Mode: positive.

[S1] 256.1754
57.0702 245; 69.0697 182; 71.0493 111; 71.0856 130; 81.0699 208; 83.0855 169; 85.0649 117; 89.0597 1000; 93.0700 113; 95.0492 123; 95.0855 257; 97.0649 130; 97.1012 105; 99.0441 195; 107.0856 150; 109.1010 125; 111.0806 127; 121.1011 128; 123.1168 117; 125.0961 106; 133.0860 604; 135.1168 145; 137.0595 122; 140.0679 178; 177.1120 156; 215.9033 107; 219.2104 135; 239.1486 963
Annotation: Fragment formulas: 239.1486 C10H23O6+, 133.0860 C6H13O3+, 89.0597 C4H9O2+. [M+NH4]+ of C10H22O6; best candidate, uncertain: pentaethylene glycol, OCCOCCOCCOCCOCCO. Retention 65 s.
Structure candidates for C10H22O6 [M+NH4]+, most likely first: pentaethylene glycol, OCCOCCOCCOCCOCCO: 0.60; none of these: 0.40

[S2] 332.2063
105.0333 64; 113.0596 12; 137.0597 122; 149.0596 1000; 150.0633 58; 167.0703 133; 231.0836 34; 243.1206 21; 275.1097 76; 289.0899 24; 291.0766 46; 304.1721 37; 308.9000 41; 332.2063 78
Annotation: Ion C16H30NO6+, likely [M+NH4]+ of C16H26O6; structure open. This scan alone may not settle the call. Retention 58 s.

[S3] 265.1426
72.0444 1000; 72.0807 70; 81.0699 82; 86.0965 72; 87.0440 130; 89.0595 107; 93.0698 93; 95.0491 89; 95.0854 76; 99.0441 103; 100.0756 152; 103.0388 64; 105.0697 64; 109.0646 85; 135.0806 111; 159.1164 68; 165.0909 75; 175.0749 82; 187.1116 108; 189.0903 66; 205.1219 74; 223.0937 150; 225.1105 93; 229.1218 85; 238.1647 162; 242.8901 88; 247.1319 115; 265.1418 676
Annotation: Tentative composition C15H21O4+. Retention 62 s.

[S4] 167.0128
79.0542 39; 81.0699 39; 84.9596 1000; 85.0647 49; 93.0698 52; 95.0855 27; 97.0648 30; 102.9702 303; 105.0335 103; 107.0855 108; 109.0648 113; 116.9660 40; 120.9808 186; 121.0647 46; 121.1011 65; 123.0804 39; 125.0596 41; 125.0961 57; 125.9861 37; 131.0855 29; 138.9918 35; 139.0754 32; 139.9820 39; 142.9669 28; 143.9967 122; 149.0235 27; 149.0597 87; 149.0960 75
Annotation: Reads as inorganic or metal-containing ion. Retention 62 s.

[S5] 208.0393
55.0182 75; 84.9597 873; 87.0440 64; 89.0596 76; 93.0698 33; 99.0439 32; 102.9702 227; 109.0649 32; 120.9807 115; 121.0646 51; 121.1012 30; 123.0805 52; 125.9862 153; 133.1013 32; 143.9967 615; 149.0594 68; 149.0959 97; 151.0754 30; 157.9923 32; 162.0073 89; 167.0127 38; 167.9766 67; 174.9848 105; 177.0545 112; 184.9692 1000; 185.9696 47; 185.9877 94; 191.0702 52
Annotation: By mass alone: 89.0596 C4H9O2+, 87.0440 C4H7O2+, 55.0182 C3H3O+. Retention 61 s.

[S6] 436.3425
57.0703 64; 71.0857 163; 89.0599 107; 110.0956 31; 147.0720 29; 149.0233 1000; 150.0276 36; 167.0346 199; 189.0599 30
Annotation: Ion C26H46NO4+, likely [M+NH4]+ of C26H42O4; structure open. Retention 66 s.
Structure candidates for C26H42O4 [M+NH4]+, most likely first: Dinonyl phthalate, CCCCCCCCCOC(=O)c1ccccc1C(=O)OCCCCCCCCC: 0.11; Octyl decyl phthalate, CCCCCCCCCCOC(=O)c1ccccc1C(=O)OCCCCCCCC: 0.05; 1-O-heptyl 2-O-undecyl benzene-1,2-dicarboxylate, CCCCCCCCCCCOC(=O)c1ccccc1C(=O)OCCCCCCC: 0.04; bis(2-ethylheptyl) benzene-1,2-dicarboxylate, CCCCCC(CC)COC(=O)c1ccccc1C(=O)OCC(CC)CCCCC: 0.03; none of these: 0.77

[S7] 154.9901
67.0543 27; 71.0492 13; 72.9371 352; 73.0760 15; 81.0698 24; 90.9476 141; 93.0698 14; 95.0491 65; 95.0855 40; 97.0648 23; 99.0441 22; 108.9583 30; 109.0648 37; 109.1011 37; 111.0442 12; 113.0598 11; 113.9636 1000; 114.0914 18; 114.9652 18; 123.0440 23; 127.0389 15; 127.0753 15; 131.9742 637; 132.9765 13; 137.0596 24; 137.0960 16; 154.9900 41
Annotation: Reads as inorganic or metal-containing ion. Retention 66 s.

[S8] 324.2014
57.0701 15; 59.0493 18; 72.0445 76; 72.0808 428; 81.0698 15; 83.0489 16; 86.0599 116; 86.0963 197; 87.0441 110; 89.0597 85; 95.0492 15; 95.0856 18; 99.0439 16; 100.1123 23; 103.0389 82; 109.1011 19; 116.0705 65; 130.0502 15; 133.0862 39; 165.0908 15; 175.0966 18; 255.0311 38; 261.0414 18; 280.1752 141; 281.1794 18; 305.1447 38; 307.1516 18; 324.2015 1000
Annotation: Ranked ion formulas (unconfirmed): C14H30NO7+, score 0.79. Under C14H30NO7+: fragment formulas: 280.1752 C12H26NO6+, 133.0862 C6H13O3+, 109.1011 C8H13+, 103.0389 C4H7O3+, 89.0597 C4H9O2+, 87.0441 C4H7O2+. Retention 61 s.

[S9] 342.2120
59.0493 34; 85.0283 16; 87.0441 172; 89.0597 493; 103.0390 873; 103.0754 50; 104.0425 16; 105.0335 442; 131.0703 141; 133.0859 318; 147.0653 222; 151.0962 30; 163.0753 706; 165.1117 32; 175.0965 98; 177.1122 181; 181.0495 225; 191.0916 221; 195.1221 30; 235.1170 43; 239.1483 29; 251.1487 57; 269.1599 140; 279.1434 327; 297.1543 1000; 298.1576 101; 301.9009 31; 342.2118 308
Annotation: Ion C14H32NO8+, likely [M+NH4]+ of C14H28O8; structure open. Retention 65 s.
Structure candidates for C14H28O8 [M+NH4]+, most likely first: CCOC(=O)COCCOCCOCCOCCOCCO: 0.12; none of these: 0.88

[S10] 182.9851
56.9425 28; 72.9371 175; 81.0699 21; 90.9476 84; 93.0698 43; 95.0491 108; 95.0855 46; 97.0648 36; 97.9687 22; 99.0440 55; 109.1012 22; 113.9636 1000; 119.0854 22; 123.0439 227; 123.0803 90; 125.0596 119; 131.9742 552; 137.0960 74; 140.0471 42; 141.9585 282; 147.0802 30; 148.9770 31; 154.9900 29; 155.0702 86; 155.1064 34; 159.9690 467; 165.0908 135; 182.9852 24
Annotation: Reads as iron adduct ion (FeC5H7N2O2+). This scan alone may not settle the call. Retention 59 s.

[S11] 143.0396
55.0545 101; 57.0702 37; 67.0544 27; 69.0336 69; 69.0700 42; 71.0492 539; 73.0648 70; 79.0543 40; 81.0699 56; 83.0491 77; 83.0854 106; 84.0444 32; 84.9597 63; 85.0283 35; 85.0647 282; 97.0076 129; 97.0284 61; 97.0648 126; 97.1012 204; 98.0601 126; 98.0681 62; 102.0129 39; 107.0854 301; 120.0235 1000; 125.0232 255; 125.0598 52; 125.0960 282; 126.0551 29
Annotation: By mass alone: 98.0601 C5H8NO+, 97.0648 C6H9O+, 83.0491 C5H7O+, 81.0699 C6H9+, 71.0492 C4H7O+, 69.0336 C4H5O+. Retention 64 s.

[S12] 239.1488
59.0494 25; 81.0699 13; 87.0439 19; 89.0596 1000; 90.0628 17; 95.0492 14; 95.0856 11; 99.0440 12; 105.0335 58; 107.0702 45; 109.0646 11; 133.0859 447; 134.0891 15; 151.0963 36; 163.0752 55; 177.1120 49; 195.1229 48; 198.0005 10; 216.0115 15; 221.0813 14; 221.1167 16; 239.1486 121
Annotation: Likely pentaethylene glycol, OCCOCCOCCOCCOCCO or a close isomer (C10H22O6, [M+H]+). Likely class: Organooxygen compounds. Retention 60 s.
Structure candidates for C10H22O6 [M+H]+, most likely first: pentaethylene glycol, OCCOCCOCCOCCOCCO: 0.40; none of these: 0.60

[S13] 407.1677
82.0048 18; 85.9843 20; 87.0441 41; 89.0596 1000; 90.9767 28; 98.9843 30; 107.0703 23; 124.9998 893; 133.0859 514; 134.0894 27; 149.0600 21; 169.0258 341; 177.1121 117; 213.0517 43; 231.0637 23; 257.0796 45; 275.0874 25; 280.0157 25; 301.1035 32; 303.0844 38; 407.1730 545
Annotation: Ranked ion formulas (unconfirmed): C19H28NaO8+, score 0.32. By mass alone: 133.0859 C6H13O3+, 89.0596 C4H9O2+. Often a marker: 133.0859 (polyethylene glycol unit), 89.0596 (polyethylene glycol unit); isomers are possible. Retention 61 s.

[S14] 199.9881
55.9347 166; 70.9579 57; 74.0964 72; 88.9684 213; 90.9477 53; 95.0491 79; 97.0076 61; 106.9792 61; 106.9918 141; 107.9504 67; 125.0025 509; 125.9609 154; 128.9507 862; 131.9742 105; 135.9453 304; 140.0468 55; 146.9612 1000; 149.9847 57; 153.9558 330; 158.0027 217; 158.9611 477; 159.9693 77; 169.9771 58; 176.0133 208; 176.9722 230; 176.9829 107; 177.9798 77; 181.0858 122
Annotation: Reads as iron adduct ion (FeC5H8N2O3+). Retention 65 s.

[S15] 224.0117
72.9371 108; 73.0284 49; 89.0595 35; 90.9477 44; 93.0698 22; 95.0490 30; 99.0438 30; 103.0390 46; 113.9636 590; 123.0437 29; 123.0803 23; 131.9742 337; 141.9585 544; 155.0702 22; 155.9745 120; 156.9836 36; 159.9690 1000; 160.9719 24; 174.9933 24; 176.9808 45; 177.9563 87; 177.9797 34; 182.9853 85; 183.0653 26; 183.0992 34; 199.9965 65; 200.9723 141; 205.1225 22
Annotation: Reads as iron adduct ion (FeC7H10N3O2+). Retention 60 s.

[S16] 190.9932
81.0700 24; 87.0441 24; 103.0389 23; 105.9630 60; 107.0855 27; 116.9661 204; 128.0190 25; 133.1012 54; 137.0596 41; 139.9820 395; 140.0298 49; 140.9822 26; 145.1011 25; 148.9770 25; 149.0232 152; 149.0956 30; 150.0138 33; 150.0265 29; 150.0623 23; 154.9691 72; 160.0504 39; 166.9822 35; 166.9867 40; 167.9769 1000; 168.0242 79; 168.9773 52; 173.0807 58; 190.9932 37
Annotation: Reads as inorganic or metal-containing ion. Retention 66 s.

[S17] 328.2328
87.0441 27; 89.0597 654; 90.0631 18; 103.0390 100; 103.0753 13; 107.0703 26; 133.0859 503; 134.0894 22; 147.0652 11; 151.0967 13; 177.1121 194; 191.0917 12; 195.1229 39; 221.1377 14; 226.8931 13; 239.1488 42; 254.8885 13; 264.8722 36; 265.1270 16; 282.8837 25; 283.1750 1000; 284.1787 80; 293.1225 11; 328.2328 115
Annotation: Assigned ions: 283.1750 C12H27O7+, 133.0859 C6H13O3+, 89.0597 C4H9O2+. [M+NH4]+ of C14H30O7; best candidate, uncertain: CCOCCOCCOCCOCCOCCOCCO. Likely class: Organooxygen compounds. Retention 65 s.
Structure candidates for C14H30O7 [M+NH4]+, most likely first: CCOCCOCCOCCOCCOCCOCCO: 0.62; none of these: 0.38

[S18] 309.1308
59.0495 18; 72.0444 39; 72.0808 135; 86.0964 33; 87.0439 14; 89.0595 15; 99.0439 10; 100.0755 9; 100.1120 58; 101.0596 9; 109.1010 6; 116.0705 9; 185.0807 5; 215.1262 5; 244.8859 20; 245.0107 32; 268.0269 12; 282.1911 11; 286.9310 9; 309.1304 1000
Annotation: By mass alone: 100.1120 C6H14N+, 99.0439 C5H7O2+, 89.0595 C4H9O2+, 87.0439 C4H7O2+, 86.0964 C5H12N+, 72.0808 C4H10N+, 72.0444 C3H6NO+, 59.0495 C3H7O+. Often a marker: 86.0964 (leucine or isoleucine immonium); isomers are possible. Retention 58 s.

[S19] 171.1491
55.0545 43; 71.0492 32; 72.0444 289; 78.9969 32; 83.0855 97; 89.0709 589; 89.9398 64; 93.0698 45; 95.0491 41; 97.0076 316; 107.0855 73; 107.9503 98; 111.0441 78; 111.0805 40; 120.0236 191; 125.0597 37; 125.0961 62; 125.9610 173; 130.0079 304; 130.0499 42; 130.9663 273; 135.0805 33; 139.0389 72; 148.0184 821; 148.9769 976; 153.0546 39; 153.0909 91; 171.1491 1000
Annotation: Tentative composition C9H19N2O+. This scan alone may not settle the call. Some main peaks are unassigned, so the spectrum may be mixed. Retention 63 s.

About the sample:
Source given for the study: built environment
MS platform: Q Exactive
Material: whiteboard surface swab
Surface location: 2nd floor west lounge
Setting: research building
Method: C18 positive ESI Q Exactive Plus
Extract: 50% ethanol
Data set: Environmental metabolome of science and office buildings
Tags: built environment
